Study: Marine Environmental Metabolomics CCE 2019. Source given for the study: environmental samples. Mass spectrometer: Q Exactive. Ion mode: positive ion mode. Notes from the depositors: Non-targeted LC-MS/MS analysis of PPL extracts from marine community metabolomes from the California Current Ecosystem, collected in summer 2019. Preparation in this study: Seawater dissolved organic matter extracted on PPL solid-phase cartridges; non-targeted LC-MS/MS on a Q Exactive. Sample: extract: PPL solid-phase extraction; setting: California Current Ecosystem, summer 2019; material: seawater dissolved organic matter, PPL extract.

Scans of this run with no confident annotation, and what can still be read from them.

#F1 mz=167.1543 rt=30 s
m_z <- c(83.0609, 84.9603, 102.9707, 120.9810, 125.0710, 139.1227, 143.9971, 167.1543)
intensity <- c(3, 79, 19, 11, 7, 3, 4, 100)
Likely inorganic or metal-containing ion. A better scan would help confirm this. Estimated probability 0.78.

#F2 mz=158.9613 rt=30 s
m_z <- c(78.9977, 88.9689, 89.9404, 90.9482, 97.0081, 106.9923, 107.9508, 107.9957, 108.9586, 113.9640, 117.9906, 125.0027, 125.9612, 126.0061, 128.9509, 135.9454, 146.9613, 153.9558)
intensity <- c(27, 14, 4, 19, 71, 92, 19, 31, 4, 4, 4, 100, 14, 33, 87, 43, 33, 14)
Reads as iron adduct ion (FeC3H5NO3+). A better scan would help confirm this. Estimated probability 0.95.

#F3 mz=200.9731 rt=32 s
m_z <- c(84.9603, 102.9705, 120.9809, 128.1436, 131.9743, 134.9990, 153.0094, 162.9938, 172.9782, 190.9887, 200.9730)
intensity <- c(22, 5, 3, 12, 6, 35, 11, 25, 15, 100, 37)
Reads as calcium adduct ion (CaC8H3NO3+). Estimated probability 0.93.

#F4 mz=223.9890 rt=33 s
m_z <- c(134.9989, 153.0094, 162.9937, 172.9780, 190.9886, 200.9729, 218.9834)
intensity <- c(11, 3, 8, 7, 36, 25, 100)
Likely metal adduct ion. Estimated probability 0.58.

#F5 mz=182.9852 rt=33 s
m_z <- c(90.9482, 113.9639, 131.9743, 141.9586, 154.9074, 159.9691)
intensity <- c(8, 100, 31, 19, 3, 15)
Likely inorganic or metal-containing ion. Estimated probability 0.80.

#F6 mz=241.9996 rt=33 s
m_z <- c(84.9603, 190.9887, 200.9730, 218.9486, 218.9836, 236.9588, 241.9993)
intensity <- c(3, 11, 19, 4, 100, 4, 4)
Likely inorganic or metal-containing ion. Estimated probability 0.80.

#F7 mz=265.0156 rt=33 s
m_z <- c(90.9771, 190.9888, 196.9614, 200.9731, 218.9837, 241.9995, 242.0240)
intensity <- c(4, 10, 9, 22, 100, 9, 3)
Likely metal adduct ion. Estimated probability 0.66.

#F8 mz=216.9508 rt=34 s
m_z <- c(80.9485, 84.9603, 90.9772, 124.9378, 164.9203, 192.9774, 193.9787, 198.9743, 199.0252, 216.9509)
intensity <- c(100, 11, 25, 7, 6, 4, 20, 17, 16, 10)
Likely inorganic or metal-containing ion. Estimated probability 0.80.

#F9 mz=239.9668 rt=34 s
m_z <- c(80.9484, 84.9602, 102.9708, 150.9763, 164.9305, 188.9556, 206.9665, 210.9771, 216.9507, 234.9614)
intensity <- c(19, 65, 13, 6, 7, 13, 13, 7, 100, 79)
Likely inorganic or metal-containing ion. Estimated probability 0.80.

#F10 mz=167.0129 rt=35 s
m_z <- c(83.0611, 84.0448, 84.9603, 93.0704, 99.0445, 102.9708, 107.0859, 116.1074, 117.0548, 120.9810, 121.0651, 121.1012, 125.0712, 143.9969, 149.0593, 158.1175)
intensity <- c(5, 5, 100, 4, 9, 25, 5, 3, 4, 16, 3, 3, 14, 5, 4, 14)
Likely inorganic or metal-containing ion. Estimated probability 0.80.

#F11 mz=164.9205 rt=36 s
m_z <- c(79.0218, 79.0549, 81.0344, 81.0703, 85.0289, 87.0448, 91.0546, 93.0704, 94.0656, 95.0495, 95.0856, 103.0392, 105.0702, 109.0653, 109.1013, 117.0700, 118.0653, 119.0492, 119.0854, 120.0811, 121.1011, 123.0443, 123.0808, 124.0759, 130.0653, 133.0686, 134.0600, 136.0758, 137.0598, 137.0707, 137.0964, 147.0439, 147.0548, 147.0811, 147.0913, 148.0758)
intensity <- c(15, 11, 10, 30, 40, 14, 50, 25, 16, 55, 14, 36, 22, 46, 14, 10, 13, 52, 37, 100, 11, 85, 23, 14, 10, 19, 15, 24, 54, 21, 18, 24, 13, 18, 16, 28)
Unassigned.

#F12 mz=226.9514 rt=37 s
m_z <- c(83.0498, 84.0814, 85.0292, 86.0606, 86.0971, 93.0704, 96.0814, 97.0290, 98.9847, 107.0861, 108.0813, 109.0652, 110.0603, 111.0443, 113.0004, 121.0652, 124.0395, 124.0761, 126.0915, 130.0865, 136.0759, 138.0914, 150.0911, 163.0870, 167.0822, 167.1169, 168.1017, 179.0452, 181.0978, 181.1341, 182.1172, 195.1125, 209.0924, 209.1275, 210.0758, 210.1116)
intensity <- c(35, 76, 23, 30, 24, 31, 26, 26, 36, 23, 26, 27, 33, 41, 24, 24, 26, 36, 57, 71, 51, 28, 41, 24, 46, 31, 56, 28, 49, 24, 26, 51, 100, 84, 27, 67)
Likely inorganic or metal-containing ion. A better scan would help confirm this. Estimated probability 0.78.

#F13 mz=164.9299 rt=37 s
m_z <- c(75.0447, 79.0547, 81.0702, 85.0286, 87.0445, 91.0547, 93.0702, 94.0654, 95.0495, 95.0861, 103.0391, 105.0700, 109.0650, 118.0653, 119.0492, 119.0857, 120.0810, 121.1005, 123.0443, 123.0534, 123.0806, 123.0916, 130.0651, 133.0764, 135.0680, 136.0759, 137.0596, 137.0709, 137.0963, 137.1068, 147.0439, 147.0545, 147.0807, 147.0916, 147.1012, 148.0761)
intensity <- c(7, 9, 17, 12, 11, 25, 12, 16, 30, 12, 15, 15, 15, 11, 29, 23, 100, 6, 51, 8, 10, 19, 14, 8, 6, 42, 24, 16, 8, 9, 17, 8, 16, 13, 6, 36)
Unassigned.

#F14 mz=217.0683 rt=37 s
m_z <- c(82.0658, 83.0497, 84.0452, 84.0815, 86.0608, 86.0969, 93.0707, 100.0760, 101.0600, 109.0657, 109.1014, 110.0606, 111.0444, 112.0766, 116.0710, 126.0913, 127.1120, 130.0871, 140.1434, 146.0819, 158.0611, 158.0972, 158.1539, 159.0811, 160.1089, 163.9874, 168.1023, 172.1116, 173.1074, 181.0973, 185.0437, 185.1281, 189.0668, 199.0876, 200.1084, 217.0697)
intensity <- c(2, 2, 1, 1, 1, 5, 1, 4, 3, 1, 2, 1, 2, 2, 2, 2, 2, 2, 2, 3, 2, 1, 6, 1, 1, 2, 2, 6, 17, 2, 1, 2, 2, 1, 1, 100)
Fragments with one fitting formula: 110.0606 C6H8NO+, 101.0600 C5H9O2+, 93.0707 C7H9+, 82.0658 C5H8N+.

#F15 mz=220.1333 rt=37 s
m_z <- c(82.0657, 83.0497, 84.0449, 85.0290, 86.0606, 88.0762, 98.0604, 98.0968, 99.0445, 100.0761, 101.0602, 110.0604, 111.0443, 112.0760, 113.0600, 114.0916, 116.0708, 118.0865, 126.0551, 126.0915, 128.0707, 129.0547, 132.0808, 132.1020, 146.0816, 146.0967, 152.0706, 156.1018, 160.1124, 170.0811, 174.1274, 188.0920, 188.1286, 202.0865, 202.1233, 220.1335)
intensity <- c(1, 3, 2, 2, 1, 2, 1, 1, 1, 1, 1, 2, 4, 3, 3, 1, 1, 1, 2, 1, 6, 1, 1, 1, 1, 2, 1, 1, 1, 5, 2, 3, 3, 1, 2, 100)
Likely formula C13H17NO2 ([M+H]+, ion C13H18NO2+). Estimated probability 0.77.
Assigned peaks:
  m/z 82.0657 C5H8N+
  m/z 83.0497 C5H7O+
  m/z 84.0449 C4H6NO+
  m/z 85.0290 C4H5O2+
  m/z 86.0606 C4H8NO+
  m/z 88.0762 C4H10NO+
  m/z 98.0604 C5H8NO+
  m/z 98.0968 C6H12N+
  m/z 99.0445 C5H7O2+
  m/z 100.0761 C5H10NO+
  m/z 101.0602 C5H9O2+
  m/z 110.0604 C6H8NO+
  m/z 111.0443 C6H7O2+
  m/z 112.0760 C6H10NO+
  m/z 113.0600 C6H9O2+
  m/z 114.0916 C6H12NO+
  m/z 116.0708 C5H10NO2+
  m/z 118.0865 C5H12NO2+
  m/z 126.0551 C6H8NO2+
  m/z 126.0915 C7H12NO+
  m/z 128.0707 C6H10NO2+
  m/z 132.0808 C9H10N+
  m/z 132.1020 C6H14NO2+
  m/z 146.0967 C10H12N+
  m/z 152.0706 C8H10NO2+
  m/z 156.1018 C8H14NO2+
  m/z 160.1124 C11H14N+
  m/z 174.1274 C12H16N+
  m/z 202.1233 C13H16NO+
  m/z 220.1335 precursor

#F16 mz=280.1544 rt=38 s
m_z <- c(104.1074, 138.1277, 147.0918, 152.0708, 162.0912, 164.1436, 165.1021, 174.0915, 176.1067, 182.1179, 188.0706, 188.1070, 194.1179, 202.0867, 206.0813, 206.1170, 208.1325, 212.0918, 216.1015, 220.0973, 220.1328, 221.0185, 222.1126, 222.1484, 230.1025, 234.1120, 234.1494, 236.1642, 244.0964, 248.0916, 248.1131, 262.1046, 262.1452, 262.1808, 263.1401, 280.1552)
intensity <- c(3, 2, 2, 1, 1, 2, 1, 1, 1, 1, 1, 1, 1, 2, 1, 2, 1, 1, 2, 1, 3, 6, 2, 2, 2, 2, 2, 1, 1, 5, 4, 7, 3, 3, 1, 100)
Tentative composition C15H22NO4+. A better scan would help confirm this.
